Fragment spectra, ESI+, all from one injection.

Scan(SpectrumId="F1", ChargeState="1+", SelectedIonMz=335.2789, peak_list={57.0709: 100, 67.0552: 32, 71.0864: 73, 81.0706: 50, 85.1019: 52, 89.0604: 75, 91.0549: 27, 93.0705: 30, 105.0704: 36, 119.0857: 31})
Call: Tentative composition C18H39O5+. Confidence 0.59. Retention 9.5 min.
Fragment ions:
  57.0709 C4H9+
  67.0552 C5H7+
  71.0864 C5H11+
  81.0706 C6H9+
  85.1019 C6H13+
  91.0549 C7H7+
  93.0705 C7H9+
  105.0704 C8H9+
  119.0857 C9H11+

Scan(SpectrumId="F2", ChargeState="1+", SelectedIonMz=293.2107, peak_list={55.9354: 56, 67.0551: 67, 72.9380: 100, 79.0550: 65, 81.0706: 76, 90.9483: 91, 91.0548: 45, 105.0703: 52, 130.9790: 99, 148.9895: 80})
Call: Ion formula C18H29O3+; adduct and structure open. Confidence 0.96. Retention 8.9 min.
Fragment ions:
  67.0551 C5H7+
  79.0550 C6H7+
  81.0706 C6H9+
  91.0548 C7H7+
  105.0703 C8H9+

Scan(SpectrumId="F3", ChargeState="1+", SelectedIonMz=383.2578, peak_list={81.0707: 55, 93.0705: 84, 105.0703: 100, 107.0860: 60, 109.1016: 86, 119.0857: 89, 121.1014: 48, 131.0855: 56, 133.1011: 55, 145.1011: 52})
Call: Ion C25H35O3+, likely [M+H]+ of C25H34O3; structure open. Confidence 0.70. Retention 9.9 min.
Possible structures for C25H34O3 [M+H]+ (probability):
  5,6-epoxy-3-hydroxy-5,6-dihydro-12'-apo-beta-caroten-12'-al, CC(C=O)=CC=CC=C(C)C=CC=C(C)C=CC12OC1(C)CC(O)CC2(C)C, p=0.24
  CC(C=O)=CC=CC=C(C)C=CC=C(C)C=C=C1C(C)(C)CC(O)CC1(C)O, p=0.04
  CC(C=CC=C(C)C=CC1=C(C)C(=O)C(O)CC1(C)C)=CC=CC=C(C)CO (in silico), p=0.03
  something else, p=0.69
Fragment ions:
  81.0707 C6H9+
  93.0705 C7H9+
  105.0703 C8H9+
  107.0860 C8H11+
  109.1016 C8H13+
  119.0857 C9H11+
  121.1014 C9H13+
  131.0855 C10H11+
  133.1011 C10H13+

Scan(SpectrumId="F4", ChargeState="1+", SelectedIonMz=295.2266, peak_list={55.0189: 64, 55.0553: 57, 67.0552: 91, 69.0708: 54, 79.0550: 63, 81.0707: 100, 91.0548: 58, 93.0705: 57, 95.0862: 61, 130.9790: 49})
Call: Ion C18H31O3+, likely [M+H]+ of C18H30O3; structure open. Confidence 0.71. Retention 9.8 min.
Fragment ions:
  55.0189 C3H3O+
  55.0553 C4H7+
  67.0552 C5H7+
  69.0708 C5H9+
  79.0550 C6H7+
  81.0707 C6H9+
  91.0548 C7H7+
  93.0705 C7H9+
  95.0862 C7H11+

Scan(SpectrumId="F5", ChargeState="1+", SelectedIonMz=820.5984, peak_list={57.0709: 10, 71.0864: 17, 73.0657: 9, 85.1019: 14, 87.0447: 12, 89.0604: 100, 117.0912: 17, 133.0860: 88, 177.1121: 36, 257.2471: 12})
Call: Ion C40H86NO15+, likely [M+NH4]+ of C40H82O15; structure open. Confidence 0.87. Retention 10.0 min.
Possible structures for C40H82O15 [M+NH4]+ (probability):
  CCCCCCCCCCCCOCCOCCOCCOCCOCCOCCOCCOCCOCCOCCOCCOCCOCCOCCO, p=0.30
  something else, p=0.70
Fragment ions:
  57.0709 C4H9+
  71.0864 C5H11+
  73.0657 C4H9O+
  85.1019 C6H13+
  87.0447 C4H7O2+
  89.0604 C4H9O2+
  117.0912 C6H13O2+
  133.0860 C6H13O3+

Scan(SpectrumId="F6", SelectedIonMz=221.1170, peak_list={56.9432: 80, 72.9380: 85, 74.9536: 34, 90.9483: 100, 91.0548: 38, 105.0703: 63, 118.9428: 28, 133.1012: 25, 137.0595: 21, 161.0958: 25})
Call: Tentative composition C13H17O3+. Much of the strong signal is not assigned to this ion. Retention 9.1 min.

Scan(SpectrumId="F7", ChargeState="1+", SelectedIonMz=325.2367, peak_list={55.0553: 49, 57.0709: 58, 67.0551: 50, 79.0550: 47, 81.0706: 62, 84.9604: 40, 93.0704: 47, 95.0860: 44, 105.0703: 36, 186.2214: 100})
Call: Ion formula C19H33O4+; adduct and structure open. Confidence 0.99. Retention 9.0 min.
Fragment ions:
  55.0553 C4H7+
  57.0709 C4H9+
  67.0551 C5H7+
  79.0550 C6H7+
  81.0706 C6H9+
  93.0704 C7H9+
  95.0860 C7H11+
  105.0703 C8H9+

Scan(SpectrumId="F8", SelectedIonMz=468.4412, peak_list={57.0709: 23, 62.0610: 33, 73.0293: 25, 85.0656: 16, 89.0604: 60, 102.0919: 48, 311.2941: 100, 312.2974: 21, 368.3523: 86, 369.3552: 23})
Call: Ion formula C29H58NO3+; adduct and structure open. Class: Fatty Acyls. Confidence 0.99. Retention 9.9 min.
Fragment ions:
  57.0709 C4H9+
  62.0610 C2H8NO+
  73.0293 C3H5O2+
  85.0656 C5H9O+
  102.0919 C5H12NO+

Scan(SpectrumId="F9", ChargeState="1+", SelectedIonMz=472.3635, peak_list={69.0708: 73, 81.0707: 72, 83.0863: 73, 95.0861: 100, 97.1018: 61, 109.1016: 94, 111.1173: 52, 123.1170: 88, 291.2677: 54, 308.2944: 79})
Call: Small ions: 111.1173 C8H15+, 109.1016 C8H13+, 97.1018 C7H13+, 95.0861 C7H11+, 83.0863 C6H11+, 81.0707 C6H9+, 69.0708 C5H9+. Retention 9.6 min.

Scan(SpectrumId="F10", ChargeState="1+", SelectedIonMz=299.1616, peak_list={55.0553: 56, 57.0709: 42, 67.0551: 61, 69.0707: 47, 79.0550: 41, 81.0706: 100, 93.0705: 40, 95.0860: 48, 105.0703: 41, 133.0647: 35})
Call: Tentative composition C17H24NaO3+. This ion alone may not settle the call. Confidence 0.86. Retention 9.3 min.
Fragment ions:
  55.0553 C4H7+
  57.0709 C4H9+
  67.0551 C5H7+
  69.0707 C5H9+
  79.0550 C6H7+
  81.0706 C6H9+
  93.0705 C7H9+
  95.0860 C7H11+
  105.0703 C8H9+
  133.0647 C9H9O+

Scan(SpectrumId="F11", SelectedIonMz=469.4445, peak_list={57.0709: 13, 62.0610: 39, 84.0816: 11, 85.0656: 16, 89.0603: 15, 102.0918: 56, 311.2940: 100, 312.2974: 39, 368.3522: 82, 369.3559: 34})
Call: Tentative composition C29H58NO3+. The selected precursor is its M+1 isotope peak. Retention 10.0 min.

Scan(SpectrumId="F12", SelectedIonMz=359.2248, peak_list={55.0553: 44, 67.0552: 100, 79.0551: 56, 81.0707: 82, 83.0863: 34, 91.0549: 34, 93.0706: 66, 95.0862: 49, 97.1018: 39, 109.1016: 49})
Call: Small ions: 109.1016 C8H13+, 97.1018 C7H13+, 95.0862 C7H11+, 93.0706 C7H9+, 91.0549 C7H7+, 83.0863 C6H11+, 81.0707 C6H9+, 79.0551 C6H7+. Often a marker: 91.0549 (benzyl or tropylium); isomers are possible. Retention 8.7 min.

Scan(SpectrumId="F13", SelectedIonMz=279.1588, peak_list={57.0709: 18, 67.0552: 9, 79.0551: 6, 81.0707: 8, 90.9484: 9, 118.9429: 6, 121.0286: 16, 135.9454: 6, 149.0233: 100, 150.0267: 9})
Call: Ion C16H23O4+, likely [M+H]+ of C16H22O4; structure open. Class: Benzene and substituted derivatives. Confidence 0.90. Retention 10.0 min.
Possible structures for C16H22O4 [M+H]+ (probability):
  Dibutyl phthalate, CCCCOC(=O)c1ccccc1C(=O)OCCCC, p=0.26
  Diisobutyl phthalate, CC(C)COC(=O)c1ccccc1C(=O)OCC(C)C, p=0.12
  Octyl hydrogen phthalate, CCCCCCCCOC(=O)c1ccccc1C(=O)O, p=0.05
  something else, p=0.57
Fragment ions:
  57.0709 C4H9+
  67.0552 C5H7+
  79.0551 C6H7+
  81.0707 C6H9+
  121.0286 C7H5O2+
  149.0233 C8H5O3+

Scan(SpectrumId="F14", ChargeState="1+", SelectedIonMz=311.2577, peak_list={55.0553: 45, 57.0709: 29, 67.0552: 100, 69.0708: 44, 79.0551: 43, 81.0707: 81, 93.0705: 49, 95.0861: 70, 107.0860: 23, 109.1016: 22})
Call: Tentatively the lipid FA 18:2;O methyl ester (C19H34O3, [M+H]+). Confidence 0.52. Retention 9.5 min.
Fragment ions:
  55.0553 C4H7+
  57.0709 C4H9+
  67.0552 C5H7+
  69.0708 C5H9+
  79.0551 C6H7+
  81.0707 C6H9+
  93.0705 C7H9+
  95.0861 C7H11+
  107.0860 C8H11+
  109.1016 C8H13+

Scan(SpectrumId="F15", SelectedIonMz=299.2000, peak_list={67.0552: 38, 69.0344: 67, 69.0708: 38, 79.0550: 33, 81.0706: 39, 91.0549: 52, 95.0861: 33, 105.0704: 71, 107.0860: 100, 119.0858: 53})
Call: Ion C20H27O2+, likely [M+H]+ of C20H26O2; structure open. Confidence 0.72. Retention 8.7 min.
Fragment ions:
  67.0552 C5H7+
  69.0344 C4H5O+
  69.0708 C5H9+
  79.0550 C6H7+
  81.0706 C6H9+
  91.0549 C7H7+
  95.0861 C7H11+
  105.0704 C8H9+
  107.0860 C8H11+
  119.0858 C9H11+

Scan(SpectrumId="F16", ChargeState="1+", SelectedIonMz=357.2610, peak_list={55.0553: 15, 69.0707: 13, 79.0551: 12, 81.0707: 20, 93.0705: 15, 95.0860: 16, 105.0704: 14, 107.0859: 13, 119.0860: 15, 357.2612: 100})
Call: Small ions: 119.0860 C9H11+, 107.0859 C8H11+, 105.0704 C8H9+, 95.0860 C7H11+, 93.0705 C7H9+, 81.0707 C6H9+, 79.0551 C6H7+, 69.0707 C5H9+. Retention 9.4 min.

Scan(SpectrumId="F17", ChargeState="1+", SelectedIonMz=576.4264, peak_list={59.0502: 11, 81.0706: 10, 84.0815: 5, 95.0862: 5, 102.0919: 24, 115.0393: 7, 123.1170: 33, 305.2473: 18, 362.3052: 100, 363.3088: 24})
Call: Small ions: 115.0393 C5H7O3+, 102.0919 C5H12NO+, 81.0706 C6H9+. Retention 9.7 min.

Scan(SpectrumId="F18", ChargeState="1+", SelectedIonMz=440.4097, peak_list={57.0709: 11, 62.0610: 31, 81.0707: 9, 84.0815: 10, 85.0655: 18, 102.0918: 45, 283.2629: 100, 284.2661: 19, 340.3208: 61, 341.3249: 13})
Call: Ion C27H54NO3+, likely [M+H]+ of C27H53NO3; structure open. Retention 9.3 min.

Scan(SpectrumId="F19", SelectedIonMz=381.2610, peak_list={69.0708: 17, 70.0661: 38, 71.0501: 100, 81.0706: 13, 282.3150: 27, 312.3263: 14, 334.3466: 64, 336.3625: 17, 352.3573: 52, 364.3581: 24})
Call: Small ions: 81.0706 C6H9+, 71.0501 C4H7O+, 70.0661 C4H8N+, 69.0708 C5H9+. Often a marker: 70.0661 (proline immonium); isomers are possible. Retention 9.4 min.

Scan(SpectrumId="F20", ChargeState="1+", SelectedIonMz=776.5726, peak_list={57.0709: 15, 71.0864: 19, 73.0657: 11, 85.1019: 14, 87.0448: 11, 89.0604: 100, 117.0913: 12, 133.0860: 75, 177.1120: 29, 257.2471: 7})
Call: Tentative composition C38H82NO14+. Class: Organooxygen compounds. Confidence 0.50. Retention 10.1 min.
Possible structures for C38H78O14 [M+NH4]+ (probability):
  CCCCCCCCCCCCOCCOCCOCCOCCOCCOCCOCCOCCOCCOCCOCCOCCOCCO, p=0.42
  something else, p=0.58
Fragment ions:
  57.0709 C4H9+
  71.0864 C5H11+
  73.0657 C4H9O+
  85.1019 C6H13+
  87.0448 C4H7O2+
  89.0604 C4H9O2+
  117.0913 C6H13O2+
  133.0860 C6H13O3+

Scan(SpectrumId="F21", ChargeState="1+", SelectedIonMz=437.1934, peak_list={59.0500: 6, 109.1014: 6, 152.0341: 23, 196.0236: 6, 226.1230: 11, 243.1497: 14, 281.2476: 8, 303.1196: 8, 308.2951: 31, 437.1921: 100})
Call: Small ions: 109.1014 C8H13+, 59.0500 C3H7O+. Retention 9.1 min.

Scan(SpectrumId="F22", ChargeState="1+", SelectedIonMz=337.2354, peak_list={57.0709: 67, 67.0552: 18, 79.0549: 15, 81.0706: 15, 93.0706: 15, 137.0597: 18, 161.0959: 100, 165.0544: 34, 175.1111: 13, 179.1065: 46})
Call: Small ions: 93.0706 C7H9+, 81.0706 C6H9+, 79.0549 C6H7+, 67.0552 C5H7+. Retention 9.2 min.

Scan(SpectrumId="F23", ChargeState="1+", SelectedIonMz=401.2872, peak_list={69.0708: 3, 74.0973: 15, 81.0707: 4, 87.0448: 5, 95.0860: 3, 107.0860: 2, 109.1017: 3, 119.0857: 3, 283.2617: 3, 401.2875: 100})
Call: Small ions: 109.1017 C8H13+, 107.0860 C8H11+, 95.0860 C7H11+, 87.0448 C4H7O2+, 81.0707 C6H9+, 74.0973 C4H12N+, 69.0708 C5H9+. Retention 9.7 min.

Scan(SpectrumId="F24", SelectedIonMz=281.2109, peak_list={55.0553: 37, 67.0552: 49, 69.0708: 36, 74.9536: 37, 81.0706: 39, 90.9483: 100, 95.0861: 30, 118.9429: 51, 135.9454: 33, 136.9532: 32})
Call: Ion formula C17H29O3+; adduct and structure open. Confidence 0.94. Retention 9.1 min.
Fragment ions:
  55.0553 C4H7+
  67.0552 C5H7+
  69.0708 C5H9+
  81.0706 C6H9+
  95.0861 C7H11+

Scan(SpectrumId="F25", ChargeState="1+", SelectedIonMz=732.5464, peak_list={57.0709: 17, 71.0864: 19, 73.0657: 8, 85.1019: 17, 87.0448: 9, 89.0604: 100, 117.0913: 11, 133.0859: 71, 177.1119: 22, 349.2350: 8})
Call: [M+NH4]+ of C36H74O13; a weak lead is CCCCCCCCCCCCOCCOCCOCCOCCOCCOCCOCCOCCOCCOCCOCCOCCO or something close to it. Class: Organooxygen compounds. Confidence 0.53. Retention 10.1 min.
Possible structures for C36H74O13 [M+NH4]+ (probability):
  CCCCCCCCCCCCOCCOCCOCCOCCOCCOCCOCCOCCOCCOCCOCCOCCO, p=0.53
  something else, p=0.47
Fragment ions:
  57.0709 C4H9+
  71.0864 C5H11+
  73.0657 C4H9O+
  85.1019 C6H13+
  87.0448 C4H7O2+
  89.0604 C4H9O2+
  117.0913 C6H13O2+
  133.0859 C6H13O3+

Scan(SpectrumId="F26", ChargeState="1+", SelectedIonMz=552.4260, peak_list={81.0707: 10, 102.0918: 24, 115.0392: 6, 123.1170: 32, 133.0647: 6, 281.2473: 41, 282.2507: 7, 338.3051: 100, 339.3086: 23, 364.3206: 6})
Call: Small ions: 115.0392 C5H7O3+, 102.0918 C5H12NO+, 81.0707 C6H9+. Retention 9.7 min.

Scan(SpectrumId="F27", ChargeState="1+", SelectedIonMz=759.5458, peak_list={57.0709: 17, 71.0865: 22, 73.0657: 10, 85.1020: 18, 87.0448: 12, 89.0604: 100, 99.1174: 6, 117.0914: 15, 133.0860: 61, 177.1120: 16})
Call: Tentative composition C38H79O14+. Class: Organooxygen compounds. Confidence 0.81. Retention 10.0 min.
Fragment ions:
  57.0709 C4H9+
  71.0865 C5H11+
  73.0657 C4H9O+
  85.1020 C6H13+
  87.0448 C4H7O2+
  89.0604 C4H9O2+
  99.1174 C7H15+
  117.0914 C6H13O2+
  133.0860 C6H13O3+

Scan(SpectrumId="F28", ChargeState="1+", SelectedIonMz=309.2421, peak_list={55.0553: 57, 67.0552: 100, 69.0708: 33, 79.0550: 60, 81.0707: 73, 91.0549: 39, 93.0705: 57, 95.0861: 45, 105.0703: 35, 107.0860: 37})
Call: Tentatively the lipid MG 16:2 (C19H34O4, [M+H-H2O]+). Confidence 0.56. Retention 9.1 min.
Fragment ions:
  55.0553 C4H7+
  67.0552 C5H7+
  69.0708 C5H9+
  79.0550 C6H7+
  81.0707 C6H9+
  91.0549 C7H7+
  93.0705 C7H9+
  95.0861 C7H11+
  105.0703 C8H9+
  107.0860 C8H11+

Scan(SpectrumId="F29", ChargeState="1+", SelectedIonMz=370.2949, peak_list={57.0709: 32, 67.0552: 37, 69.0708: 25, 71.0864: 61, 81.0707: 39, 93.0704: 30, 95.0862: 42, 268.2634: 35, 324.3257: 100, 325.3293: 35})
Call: Ion C21H40NO4+, likely [M+NH4]+ of C21H36O4; structure open. Confidence 0.72. Retention 9.8 min.
Fragment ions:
  57.0709 C4H9+
  67.0552 C5H7+
  69.0708 C5H9+
  71.0864 C5H11+
  81.0707 C6H9+
  93.0704 C7H9+
  95.0862 C7H11+

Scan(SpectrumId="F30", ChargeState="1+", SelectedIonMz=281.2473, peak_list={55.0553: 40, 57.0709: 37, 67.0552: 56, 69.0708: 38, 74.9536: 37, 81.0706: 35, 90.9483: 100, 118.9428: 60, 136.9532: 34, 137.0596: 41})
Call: Tentative composition C18H33O2+. Retention 9.1 min.

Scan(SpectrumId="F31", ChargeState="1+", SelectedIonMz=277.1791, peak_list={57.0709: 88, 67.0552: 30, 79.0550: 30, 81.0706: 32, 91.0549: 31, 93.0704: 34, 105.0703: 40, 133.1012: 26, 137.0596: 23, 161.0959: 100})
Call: Ion C17H25O3+, likely [M+H]+ of C17H24O3; structure open. Confidence 0.74. Retention 9.2 min.
Fragment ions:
  57.0709 C4H9+
  67.0552 C5H7+
  79.0550 C6H7+
  81.0706 C6H9+
  91.0549 C7H7+
  93.0704 C7H9+
  105.0703 C8H9+
  133.1012 C10H13+
  137.0596 C8H9O2+

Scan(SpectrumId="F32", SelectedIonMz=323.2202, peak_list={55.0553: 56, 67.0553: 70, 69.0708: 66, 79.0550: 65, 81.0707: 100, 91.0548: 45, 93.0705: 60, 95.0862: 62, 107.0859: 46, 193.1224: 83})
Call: Small ions: 107.0859 C8H11+, 95.0862 C7H11+, 93.0705 C7H9+, 91.0548 C7H7+, 81.0707 C6H9+, 79.0550 C6H7+, 69.0708 C5H9+. Often a marker: 91.0548 (benzyl or tropylium); isomers are possible. Retention 9.6 min.

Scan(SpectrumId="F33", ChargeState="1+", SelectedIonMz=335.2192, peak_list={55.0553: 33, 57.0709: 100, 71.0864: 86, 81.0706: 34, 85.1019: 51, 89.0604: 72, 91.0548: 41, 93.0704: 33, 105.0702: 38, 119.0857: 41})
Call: Tentative composition C18H32NaO4+. The call may need more than this one scan. Confidence 0.55. Retention 9.5 min.
Fragment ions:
  55.0553 C4H7+
  57.0709 C4H9+
  71.0864 C5H11+
  81.0706 C6H9+
  85.1019 C6H13+
  91.0548 C7H7+
  93.0704 C7H9+
  105.0702 C8H9+
  119.0857 C9H11+

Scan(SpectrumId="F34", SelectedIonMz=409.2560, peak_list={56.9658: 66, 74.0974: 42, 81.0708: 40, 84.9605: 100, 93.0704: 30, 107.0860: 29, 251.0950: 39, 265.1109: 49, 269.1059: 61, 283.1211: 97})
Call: Small ions: 107.0860 C8H11+, 93.0704 C7H9+, 81.0708 C6H9+, 74.0974 C4H12N+. Retention 9.4 min.

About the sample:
Sample origin: Desmonostoc muscorum
Instrument: Q Exactive Focus
Preparation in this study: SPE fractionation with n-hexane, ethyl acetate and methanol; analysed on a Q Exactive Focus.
Strain: LEGE 12446
Material: cyanobacterial biomass extract
Method: Q Exactive Focus
Data set: Desmonostoc muscorum LEGE 12446
Keywords: Cyanobacteria, Natural Products
